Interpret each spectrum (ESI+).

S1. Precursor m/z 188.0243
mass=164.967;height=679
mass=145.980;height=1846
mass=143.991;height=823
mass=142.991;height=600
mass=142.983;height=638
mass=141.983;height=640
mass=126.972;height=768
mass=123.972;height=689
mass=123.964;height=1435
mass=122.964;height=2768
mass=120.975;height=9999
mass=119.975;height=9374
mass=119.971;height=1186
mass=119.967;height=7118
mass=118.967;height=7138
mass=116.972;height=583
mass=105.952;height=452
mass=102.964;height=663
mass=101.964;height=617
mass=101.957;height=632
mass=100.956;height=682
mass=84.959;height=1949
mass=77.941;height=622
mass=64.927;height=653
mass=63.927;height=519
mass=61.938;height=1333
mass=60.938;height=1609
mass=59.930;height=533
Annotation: Reads as inorganic or metal-containing ion. It comes off at 14.0 min.

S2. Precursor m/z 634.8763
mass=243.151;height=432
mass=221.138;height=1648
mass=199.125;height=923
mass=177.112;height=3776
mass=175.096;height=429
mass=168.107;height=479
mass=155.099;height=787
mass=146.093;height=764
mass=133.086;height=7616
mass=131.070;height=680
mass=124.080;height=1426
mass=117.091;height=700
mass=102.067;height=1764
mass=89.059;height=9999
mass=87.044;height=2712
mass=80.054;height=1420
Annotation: Reads as inorganic or metal-containing ion. This scan alone may not settle the call. It comes off at 14.0 min.

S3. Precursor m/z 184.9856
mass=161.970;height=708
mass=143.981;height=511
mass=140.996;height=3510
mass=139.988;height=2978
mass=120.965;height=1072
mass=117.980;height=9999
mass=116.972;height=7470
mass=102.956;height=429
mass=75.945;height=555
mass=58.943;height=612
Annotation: Reads as inorganic or metal-containing ion. It comes off at 14.0 min.

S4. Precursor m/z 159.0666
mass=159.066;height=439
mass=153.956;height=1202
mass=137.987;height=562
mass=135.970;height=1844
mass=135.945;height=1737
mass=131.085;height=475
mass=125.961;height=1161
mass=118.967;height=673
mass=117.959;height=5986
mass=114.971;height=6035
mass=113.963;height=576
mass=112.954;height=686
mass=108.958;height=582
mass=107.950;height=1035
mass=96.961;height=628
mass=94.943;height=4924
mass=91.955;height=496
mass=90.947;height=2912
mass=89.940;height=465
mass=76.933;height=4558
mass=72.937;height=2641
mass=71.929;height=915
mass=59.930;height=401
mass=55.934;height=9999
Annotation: Reads as inorganic or metal-containing ion. It comes off at 14.0 min.

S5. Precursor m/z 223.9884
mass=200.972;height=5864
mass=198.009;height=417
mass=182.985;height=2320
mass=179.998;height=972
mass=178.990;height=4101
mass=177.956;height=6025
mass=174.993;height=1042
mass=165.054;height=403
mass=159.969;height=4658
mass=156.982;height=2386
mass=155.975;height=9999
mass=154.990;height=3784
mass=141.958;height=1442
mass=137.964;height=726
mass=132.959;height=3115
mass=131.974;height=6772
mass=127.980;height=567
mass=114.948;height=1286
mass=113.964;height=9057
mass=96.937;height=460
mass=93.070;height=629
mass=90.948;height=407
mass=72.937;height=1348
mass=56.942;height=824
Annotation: Reads as inorganic or metal-containing ion. It comes off at 14.0 min.

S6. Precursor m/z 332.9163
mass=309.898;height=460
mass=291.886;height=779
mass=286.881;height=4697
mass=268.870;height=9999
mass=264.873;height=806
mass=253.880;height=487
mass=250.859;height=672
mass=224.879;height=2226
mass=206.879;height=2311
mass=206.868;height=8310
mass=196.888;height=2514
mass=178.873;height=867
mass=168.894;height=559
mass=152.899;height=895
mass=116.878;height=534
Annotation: Reads as inorganic or metal-containing ion. It comes off at 14.0 min.

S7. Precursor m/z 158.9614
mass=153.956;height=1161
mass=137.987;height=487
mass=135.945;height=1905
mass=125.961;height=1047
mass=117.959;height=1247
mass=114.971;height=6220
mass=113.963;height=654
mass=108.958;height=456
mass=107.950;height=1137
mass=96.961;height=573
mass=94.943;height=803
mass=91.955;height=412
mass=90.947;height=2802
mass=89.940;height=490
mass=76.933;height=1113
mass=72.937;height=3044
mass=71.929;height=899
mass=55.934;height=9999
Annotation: Reads as inorganic or metal-containing ion. It comes off at 14.1 min.

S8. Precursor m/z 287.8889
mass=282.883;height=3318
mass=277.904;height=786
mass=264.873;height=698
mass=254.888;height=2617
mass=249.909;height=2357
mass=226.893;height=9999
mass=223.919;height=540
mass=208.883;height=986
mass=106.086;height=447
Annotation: Reads as inorganic or metal-containing ion. It comes off at 14.1 min.

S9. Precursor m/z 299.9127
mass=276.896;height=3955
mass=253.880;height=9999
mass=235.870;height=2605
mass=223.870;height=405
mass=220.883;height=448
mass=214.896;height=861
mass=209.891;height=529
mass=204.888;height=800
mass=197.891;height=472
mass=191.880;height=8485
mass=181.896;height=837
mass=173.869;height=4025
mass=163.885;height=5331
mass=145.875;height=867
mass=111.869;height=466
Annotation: Reads as inorganic or metal-containing ion. It comes off at 14.1 min.

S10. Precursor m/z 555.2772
mass=555.276;height=2004 "C24H47N2O8S2+ precursor"
mass=430.262;height=1608 "C22H40NO5S+"
mass=412.251;height=633 "C22H38NO4S+"
mass=402.267;height=9999 "C21H40NO4S+"
mass=384.256;height=710 "C21H38NO3S+"
mass=320.189;height=788 "C15H30NO4S+"
mass=290.142;height=999 "C13H24NO4S+"
mass=278.142;height=1368 "C12H24NO4S+"
mass=277.252;height=1621 "C19H33O+"
mass=259.242;height=732 "C19H31+"
mass=126.022;height=7177 "C2H8NO3S+"
mass=123.116;height=583 "C9H15+"
mass=109.101;height=482 "C8H13+"
Annotation: C24H47N2O8S2+; most likely C24H46N2O8S2 as [M+H]+. No structure assigned. It comes off at 14.1 min.

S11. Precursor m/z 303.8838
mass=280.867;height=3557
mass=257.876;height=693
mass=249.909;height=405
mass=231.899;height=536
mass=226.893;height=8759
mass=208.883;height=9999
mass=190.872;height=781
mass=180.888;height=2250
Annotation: Reads as inorganic or metal-containing ion. It comes off at 14.1 min.

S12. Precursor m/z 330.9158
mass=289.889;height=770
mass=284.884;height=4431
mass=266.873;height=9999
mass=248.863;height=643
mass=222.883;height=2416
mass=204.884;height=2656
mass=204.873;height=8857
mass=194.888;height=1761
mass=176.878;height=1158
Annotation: Reads as inorganic or metal-containing ion. It comes off at 14.1 min.

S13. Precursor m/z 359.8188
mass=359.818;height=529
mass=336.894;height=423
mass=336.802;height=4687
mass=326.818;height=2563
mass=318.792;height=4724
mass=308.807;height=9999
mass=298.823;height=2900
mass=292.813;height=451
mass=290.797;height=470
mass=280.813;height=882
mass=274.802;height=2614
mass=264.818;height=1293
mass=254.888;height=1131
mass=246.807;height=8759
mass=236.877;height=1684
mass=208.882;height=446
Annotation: Reads as inorganic or metal-containing ion. It comes off at 14.1 min.

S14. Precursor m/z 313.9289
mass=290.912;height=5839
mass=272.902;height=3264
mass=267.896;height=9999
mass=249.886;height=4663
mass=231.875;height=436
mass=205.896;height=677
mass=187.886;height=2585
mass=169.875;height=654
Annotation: Reads as inorganic or metal-containing ion. It comes off at 14.1 min.

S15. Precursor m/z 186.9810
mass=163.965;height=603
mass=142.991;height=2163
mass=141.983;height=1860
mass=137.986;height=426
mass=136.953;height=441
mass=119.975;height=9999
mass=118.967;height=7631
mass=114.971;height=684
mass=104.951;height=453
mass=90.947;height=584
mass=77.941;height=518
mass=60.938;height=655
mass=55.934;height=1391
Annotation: Reads as inorganic or metal-containing ion. It comes off at 14.1 min.

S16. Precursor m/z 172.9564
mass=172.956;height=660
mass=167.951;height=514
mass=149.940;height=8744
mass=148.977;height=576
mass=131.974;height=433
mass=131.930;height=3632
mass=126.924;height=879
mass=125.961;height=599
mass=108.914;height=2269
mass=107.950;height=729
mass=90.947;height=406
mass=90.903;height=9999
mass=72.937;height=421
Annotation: Reads as inorganic or metal-containing ion. It comes off at 14.1 min.

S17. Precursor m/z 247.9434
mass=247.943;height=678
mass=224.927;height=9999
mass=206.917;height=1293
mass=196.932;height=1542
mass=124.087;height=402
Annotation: Reads as inorganic or metal-containing ion. It comes off at 14.1 min.

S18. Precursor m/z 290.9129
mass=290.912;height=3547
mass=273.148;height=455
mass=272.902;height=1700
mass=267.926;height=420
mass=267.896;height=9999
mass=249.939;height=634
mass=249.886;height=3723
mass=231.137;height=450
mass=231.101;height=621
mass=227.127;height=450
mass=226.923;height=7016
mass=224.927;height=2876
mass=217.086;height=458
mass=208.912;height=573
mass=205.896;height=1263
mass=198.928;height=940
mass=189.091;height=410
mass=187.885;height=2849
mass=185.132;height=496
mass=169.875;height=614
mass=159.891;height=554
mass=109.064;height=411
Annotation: Reads as inorganic or metal-containing ion. It comes off at 14.1 min.

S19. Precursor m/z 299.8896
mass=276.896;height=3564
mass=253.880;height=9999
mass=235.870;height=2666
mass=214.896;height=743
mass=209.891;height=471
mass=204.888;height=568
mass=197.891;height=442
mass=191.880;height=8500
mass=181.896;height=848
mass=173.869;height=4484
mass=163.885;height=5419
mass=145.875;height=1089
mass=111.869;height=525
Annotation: Reads as inorganic or metal-containing ion. It comes off at 14.1 min.

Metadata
Mass spectrometer: Orbitrap Fusion Lumos
Preparation in this study: Solid-phase extracted (PPL) marine DOM and algal extracts, reversed-phase LC-MS/MS in positive mode on Orbitrap Fusion Lumos.
Sample metadata: method: positive mode, MS2, Orbitrap Fusion Lumos; material: algal extract mixed with marine dissolved organic matter
Title: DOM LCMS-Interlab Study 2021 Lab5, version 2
